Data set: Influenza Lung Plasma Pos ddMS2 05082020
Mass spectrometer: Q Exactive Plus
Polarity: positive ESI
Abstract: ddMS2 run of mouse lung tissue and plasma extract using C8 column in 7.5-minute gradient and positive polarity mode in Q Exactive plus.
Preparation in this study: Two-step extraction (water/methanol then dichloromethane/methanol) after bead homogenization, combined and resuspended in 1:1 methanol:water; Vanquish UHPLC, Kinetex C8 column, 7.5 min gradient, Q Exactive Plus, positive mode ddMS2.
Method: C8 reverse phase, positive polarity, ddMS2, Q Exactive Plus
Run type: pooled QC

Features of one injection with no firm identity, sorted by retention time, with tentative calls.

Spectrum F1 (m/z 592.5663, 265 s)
ms2 = [(81.0706,0.09,"C6H9+"),(82.0659,0.26,"C5H8N+"),(159.1687,0.06),(250.2537,0.10,"C17H32N+"),(262.2532,1.00,"C18H32N+"),(280.2631,0.09),(298.3117,0.07,"C19H40NO+"),(306.6870,0.06),(556.5473,0.08,"C38H70NO+ loss of 2 H2O"),(574.5601,0.15,"C38H72NO2+ loss of H2O")]
ID: Tentatively the lipid Cer 38:2;O2 (C38H73NO3, [M+H]+).

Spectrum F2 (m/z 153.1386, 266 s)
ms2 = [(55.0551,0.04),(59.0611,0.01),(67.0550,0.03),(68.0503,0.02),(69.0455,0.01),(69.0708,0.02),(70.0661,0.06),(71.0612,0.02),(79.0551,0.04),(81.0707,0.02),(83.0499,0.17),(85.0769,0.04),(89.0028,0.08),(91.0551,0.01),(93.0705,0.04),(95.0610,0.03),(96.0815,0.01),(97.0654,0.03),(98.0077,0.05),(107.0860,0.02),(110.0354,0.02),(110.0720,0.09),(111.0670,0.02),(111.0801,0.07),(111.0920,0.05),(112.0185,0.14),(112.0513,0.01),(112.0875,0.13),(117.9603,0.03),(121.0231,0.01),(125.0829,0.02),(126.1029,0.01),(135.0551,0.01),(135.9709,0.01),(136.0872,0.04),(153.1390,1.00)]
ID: Ion formula C9H17N2+; adduct and structure open. Another ion of the same compound would help confirm this.

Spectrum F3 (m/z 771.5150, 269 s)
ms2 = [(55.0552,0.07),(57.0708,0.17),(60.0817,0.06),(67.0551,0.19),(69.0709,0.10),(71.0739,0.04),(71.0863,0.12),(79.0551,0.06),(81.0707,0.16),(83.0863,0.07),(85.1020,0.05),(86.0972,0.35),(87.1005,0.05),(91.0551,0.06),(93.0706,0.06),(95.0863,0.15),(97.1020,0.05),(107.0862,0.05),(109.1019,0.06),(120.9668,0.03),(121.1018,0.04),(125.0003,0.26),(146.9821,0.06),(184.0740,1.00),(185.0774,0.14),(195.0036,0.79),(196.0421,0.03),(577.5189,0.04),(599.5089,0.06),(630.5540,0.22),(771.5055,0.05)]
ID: Small ions: 109.1019 C8H13+, 95.0863 C7H11+, 93.0706 C7H9+, 91.0551 C7H7+, 86.0972 C5H12N+, 85.1020 C6H13+, 83.0863 C6H11+, 81.0707 C6H9+, 79.0551 C6H7+, 71.0863 C5H11+, 69.0709 C5H9+, 67.0551 C5H7+, 60.0817 C3H10N+, 57.0708 C4H9+, 55.0552 C4H7+.
